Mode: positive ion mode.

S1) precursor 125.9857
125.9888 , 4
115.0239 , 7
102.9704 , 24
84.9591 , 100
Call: Likely calcium adduct ion: CaC3H4NO2+. A better scan would help confirm this. Confidence 0.87. Retention 1.3 min.

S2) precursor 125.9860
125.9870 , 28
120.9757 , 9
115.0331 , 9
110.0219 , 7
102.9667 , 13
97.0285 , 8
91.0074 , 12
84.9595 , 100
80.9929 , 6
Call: Likely calcium adduct ion: CaC3H4NO2+. A better scan would help confirm this. Confidence 0.87. Retention 1.3 min.

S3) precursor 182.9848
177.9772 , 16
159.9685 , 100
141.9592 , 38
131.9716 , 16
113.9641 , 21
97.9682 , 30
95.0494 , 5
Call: Likely inorganic or metal-containing ion. Confidence 0.80. Retention 1.4 min.

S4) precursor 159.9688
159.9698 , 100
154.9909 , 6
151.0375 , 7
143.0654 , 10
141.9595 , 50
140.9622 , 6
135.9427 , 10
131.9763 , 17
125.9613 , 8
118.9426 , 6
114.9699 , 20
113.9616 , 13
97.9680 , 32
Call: Likely inorganic or metal-containing ion. Confidence 0.80. Retention 1.4 min.

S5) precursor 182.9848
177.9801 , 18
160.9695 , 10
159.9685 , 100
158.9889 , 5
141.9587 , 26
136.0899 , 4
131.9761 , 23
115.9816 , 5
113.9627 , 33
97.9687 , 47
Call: Likely inorganic or metal-containing ion. Confidence 0.80. Retention 1.4 min.

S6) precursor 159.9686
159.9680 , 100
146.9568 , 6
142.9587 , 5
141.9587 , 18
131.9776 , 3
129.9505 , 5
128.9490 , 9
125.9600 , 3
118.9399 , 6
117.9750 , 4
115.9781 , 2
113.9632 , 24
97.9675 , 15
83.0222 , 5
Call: Likely inorganic or metal-containing ion. Confidence 0.80. Retention 1.4 min.

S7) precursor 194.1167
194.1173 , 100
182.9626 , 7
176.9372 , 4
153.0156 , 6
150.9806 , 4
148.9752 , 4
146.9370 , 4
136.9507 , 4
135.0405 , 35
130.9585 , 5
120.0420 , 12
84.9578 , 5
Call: The ion is C11H16NO2+. A better scan would help confirm this. Retention 1.5 min.

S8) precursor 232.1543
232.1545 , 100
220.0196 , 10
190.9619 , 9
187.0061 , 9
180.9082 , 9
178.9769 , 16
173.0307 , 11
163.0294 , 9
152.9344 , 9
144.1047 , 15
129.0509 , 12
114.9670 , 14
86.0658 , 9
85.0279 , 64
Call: Best ion formula, uncertain: C11H22NO4+. Retention 1.5 min.

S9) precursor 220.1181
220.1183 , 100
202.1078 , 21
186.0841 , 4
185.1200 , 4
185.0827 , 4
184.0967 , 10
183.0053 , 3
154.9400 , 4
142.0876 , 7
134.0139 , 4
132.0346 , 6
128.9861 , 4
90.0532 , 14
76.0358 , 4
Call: Tentatively pantothenic acid, CC(C)(CO)C(O)C(=O)NCCC(=O)O or a related isomer (C9H17NO5, [M+H]+). Retention 1.6 min.

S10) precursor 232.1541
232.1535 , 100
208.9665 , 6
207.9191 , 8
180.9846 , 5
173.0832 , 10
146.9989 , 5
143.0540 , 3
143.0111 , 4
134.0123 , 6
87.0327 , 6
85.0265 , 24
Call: Best ion formula, uncertain: C11H22NO4+. Retention 1.6 min.

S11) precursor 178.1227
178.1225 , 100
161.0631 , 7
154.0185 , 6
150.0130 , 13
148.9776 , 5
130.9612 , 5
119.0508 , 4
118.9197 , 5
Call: Best ion formula, uncertain: C11H16NO+. A better scan would help confirm this. Retention 1.6 min.

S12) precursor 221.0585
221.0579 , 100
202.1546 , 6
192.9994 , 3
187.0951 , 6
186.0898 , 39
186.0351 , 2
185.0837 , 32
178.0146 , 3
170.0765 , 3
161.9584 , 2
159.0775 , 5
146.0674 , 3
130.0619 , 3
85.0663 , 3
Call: Likely formula C10H9ClN4 ([M+H]+, ion C10H10ClN4+). A better scan would help confirm this. Confidence 0.91. Retention 1.7 min.
Chance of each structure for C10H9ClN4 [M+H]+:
26% 4-N-(6-chloropyridazin-3-yl)benzene-1,4-diamine, Nc1ccc(Nc2ccc(Cl)nn2)cc1
4% 4-N-(5-chloropyrimidin-2-yl)benzene-1,4-diamine, Nc1ccc(Nc2ncc(Cl)cn2)cc1
3% Nc1ccc(Nc2nccc(Cl)n2)cc1 (in silico)
67% something else
Peak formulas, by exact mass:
185.0837: C10H9N4+ (loss of HCl)
186.0898: C10H10N4+•
221.0579: C10H10ClN4+ precursor

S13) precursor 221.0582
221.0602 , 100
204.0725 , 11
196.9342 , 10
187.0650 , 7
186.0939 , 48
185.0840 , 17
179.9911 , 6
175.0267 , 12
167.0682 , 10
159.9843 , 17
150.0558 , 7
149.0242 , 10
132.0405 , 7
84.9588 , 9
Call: The ion is C10H10ClN4+. A better scan would help confirm this. Some main peaks are unassigned, so the spectrum may be mixed. Retention 1.7 min.

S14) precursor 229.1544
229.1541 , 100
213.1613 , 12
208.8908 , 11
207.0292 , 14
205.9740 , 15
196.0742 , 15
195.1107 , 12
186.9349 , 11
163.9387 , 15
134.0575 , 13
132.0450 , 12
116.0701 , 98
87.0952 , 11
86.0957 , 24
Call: Likely formula C11H20N2O3 ([M+H]+, ion C11H21N2O3+). Retention 1.7 min.

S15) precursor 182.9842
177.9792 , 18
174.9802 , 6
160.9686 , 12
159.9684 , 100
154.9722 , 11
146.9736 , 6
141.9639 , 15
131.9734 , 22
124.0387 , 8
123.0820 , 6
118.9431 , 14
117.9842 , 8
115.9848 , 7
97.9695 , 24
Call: Likely inorganic or metal-containing ion. Confidence 0.80. Retention 1.8 min.

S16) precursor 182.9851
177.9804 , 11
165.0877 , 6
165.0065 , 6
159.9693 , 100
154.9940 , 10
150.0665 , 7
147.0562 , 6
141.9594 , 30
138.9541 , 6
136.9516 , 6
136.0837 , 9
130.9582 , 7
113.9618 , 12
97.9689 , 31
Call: Likely inorganic or metal-containing ion. Confidence 0.80. Retention 1.9 min.

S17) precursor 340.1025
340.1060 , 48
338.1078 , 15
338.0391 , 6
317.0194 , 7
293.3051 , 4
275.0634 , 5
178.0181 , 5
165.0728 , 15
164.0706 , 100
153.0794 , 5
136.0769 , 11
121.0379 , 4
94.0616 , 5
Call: Likely formula C15H17NO8 ([M+H]+, ion C15H18NO8+). Confidence 0.73. Retention 1.9 min.
Peak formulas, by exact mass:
136.0769: C8H10NO+
164.0706: C9H10NO2+
340.1060: C15H18NO8+ precursor

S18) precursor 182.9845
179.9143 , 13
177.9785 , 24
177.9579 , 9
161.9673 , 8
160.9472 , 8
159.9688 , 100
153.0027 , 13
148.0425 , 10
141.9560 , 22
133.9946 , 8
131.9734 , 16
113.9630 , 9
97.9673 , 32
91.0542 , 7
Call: Likely inorganic or metal-containing ion. Confidence 0.80. Retention 1.9 min.

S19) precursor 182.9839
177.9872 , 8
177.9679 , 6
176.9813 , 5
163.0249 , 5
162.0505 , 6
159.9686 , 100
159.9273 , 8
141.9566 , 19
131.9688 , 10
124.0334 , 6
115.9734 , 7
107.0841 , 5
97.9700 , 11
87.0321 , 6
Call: Likely inorganic or metal-containing ion. Confidence 0.80. Retention 1.9 min.

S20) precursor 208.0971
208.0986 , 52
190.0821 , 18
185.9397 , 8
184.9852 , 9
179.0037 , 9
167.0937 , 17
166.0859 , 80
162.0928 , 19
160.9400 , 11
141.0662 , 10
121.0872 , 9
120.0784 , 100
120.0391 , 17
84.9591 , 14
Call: The ion is C11H14NO3+. A better scan would help confirm this. Retention 2.1 min.

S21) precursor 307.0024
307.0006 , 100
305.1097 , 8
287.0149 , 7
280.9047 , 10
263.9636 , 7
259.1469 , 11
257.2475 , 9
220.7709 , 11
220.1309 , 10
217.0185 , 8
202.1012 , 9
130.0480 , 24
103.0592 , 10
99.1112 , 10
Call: Best ion formula, uncertain: C10H9ClN4NaO2S+. This ion alone may not settle the call. Retention 2.1 min.

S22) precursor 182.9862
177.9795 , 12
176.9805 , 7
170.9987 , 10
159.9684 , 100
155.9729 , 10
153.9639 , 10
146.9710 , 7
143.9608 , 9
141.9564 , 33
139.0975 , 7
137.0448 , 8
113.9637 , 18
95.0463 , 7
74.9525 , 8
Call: Likely inorganic or metal-containing ion. Confidence 0.80. Retention 2.1 min.

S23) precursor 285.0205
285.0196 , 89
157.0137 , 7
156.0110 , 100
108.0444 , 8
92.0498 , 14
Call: [M+H]+ of C10H9ClN4O2S; best candidate, uncertain: Sulfachloropyridazine, Nc1ccc(S(=O)(=O)Nc2ccc(Cl)nn2)cc1. Class: Benzene and substituted derivatives. Confidence 0.64. Retention 2.2 min.
Chance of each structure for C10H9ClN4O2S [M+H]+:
64% Sulfachloropyridazine, Nc1ccc(S(=O)(=O)Nc2ccc(Cl)nn2)cc1
4% Sulfaclozine, Nc1ccc(S(=O)(=O)Nc2cncc(Cl)n2)cc1
32% something else
Peak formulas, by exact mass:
92.0498: C6H6N+
108.0444: C6H6NO+
156.0110: C6H6NO2S+
285.0196: C10H10ClN4O2S+ precursor

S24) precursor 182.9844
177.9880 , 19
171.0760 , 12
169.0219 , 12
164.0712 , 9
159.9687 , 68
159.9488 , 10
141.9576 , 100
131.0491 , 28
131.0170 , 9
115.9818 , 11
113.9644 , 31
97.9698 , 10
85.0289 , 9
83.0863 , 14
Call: Likely inorganic or metal-containing ion. Confidence 0.80. Retention 2.2 min.

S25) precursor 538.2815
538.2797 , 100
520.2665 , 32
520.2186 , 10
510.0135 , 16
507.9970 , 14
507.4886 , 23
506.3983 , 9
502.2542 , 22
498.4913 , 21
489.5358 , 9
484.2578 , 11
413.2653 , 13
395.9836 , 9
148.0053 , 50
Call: Likely formula C26H45NO7S ([M+Na]+, ion C26H45NNaO7S+). Retention 2.4 min.

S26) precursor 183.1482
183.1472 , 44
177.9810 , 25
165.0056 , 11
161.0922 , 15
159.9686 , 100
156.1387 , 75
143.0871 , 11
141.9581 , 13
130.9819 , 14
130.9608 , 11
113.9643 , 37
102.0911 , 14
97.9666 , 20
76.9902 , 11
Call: The ion is C10H19N2O+. A better scan would help confirm this. Some main peaks are unassigned, so the spectrum may be mixed. Retention 2.4 min.

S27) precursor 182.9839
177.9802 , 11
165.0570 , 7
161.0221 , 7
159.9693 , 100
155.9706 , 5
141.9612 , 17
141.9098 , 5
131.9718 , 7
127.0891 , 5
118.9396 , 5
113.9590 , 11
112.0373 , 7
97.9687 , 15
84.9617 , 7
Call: Likely inorganic or metal-containing ion. Confidence 0.80. Retention 2.5 min.

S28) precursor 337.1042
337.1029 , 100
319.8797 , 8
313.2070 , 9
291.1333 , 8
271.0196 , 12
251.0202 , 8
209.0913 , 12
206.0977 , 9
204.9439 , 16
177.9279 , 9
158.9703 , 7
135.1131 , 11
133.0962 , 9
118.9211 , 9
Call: Best ion formula, uncertain: C18H18NaO5+. This ion alone may not settle the call. Retention 2.6 min.

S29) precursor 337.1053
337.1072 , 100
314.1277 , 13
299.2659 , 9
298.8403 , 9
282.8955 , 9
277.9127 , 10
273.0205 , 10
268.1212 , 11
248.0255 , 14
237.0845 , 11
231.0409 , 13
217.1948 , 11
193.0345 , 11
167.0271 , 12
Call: Best ion formula, uncertain: C18H18NaO5+. This ion alone may not settle the call. Retention 2.6 min.

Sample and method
Organism: Mus musculus
Instrument: maXis
Material: fluid
Treatment: poly I:C, no Streptococcus
Title: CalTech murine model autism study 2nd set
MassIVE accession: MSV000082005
